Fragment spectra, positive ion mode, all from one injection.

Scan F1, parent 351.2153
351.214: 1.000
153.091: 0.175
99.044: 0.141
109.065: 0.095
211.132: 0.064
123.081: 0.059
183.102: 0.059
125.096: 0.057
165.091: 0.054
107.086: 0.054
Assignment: Fragments with one fitting formula: 123.081 C8H11O+, 109.065 C7H9O+, 107.086 C8H11+, 99.044 C5H7O2+. Tentative formulas, best first: C20H31O5+ (score 0.45, explains 95%). tR 3.3 min.

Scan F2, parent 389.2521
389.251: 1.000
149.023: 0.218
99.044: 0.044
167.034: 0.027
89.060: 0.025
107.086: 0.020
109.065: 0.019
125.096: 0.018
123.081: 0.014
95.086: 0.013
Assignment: Fragments with one fitting formula: 123.081 C8H11O+, 109.065 C7H9O+, 107.086 C8H11+, 99.044 C5H7O2+, 95.086 C7H11+, 89.060 C4H9O2+. tR 3.2 min.

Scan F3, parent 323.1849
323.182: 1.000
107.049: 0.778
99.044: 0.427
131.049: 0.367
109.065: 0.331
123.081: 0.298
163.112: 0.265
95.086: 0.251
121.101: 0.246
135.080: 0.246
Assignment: Tentative formulas, best first: C18H27O5+ (score 0.85, explains 96%). Under C18H27O5+: assigned ions: 163.112 C11H15O+, 135.080 C9H11O+, 131.049 C9H7O+, 123.081 C8H11O+, 121.101 C9H13+, 109.065 C7H9O+, 107.049 C7H7O+, 99.044 C5H7O2+, 95.086 C7H11+. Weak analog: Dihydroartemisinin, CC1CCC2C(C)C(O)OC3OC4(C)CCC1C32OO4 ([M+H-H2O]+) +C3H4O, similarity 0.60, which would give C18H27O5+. tR 3.3 min.

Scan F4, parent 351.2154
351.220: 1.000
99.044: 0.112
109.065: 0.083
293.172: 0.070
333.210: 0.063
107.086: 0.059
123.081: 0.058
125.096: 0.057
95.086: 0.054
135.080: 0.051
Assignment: Fragments with one fitting formula: 123.081 C8H11O+, 109.065 C7H9O+, 107.086 C8H11+, 99.044 C5H7O2+, 95.086 C7H11+. tR 3.2 min.

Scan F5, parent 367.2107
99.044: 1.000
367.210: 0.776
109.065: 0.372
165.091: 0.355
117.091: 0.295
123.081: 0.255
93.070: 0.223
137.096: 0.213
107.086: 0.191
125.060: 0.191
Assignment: Best ion formula, uncertain: C20H31O6+. A better scan would help confirm this. tR 3.3 min.
Peak assignments: 367.210 = precursor; 165.091 = C10H13O2+; 137.096 = C9H13O+; 125.060 = C7H9O2+; 123.081 = C8H11O+; 117.091 = C6H13O2+; 109.065 = C7H9O+; 107.086 = C8H11+; 99.044 = C5H7O2+; 93.070 = C7H9+

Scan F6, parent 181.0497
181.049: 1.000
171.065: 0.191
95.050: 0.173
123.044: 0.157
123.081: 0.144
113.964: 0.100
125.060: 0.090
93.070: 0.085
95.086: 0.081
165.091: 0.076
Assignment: Ion formula C9H9O4+; adduct and structure open. Possibly formed in the source. tR 3.2 min.

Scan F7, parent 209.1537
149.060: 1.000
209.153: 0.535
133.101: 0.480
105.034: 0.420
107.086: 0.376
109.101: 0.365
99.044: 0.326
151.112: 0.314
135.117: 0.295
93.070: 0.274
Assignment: Likely formula C13H20O2 ([M+H]+, ion C13H21O2+). tR 3.3 min.
Peak assignments: 209.153 = precursor; 151.112 = C10H15O+ loss of C3H6O; 135.117 = C10H15+ loss of C3H6O2; 133.101 = C10H13+ loss of C3H8O2; 109.101 = C8H13+ loss of C5H8O2; 107.086 = C8H11+ loss of C5H10O2; 105.034 = C7H5O+ loss of C6H16O; 99.044 = C5H7O2+ loss of C8H14; 93.070 = C7H9+ loss of C6H12O2
Chance of each structure for C13H20O2 [M+H]+: CC(=O)C=CC12OC1(C)CCCC2(C)C (0.09); CC1=CC(=O)CC(C)(C)C1C=CC(C)O (0.06); other (0.85)

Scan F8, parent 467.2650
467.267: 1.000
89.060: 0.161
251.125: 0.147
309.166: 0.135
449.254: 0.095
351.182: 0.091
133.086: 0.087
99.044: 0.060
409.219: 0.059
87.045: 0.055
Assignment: Neutral losses: H2O to 449.254. Fragments with one fitting formula: 133.086 C6H13O3+, 99.044 C5H7O2+, 89.060 C4H9O2+, 87.045 C4H7O2+. Often a marker: 133.086 (polyethylene glycol unit), 89.060 (polyethylene glycol unit); isomers are possible. tR 3.2 min.

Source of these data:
Listed for the study as a whole: Homo sapiens, environmental samples
Acquired on: Orbitrap (Q-Exactive)
Preparation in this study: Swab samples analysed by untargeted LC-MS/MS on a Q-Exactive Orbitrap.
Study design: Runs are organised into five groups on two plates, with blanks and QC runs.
Material: swab
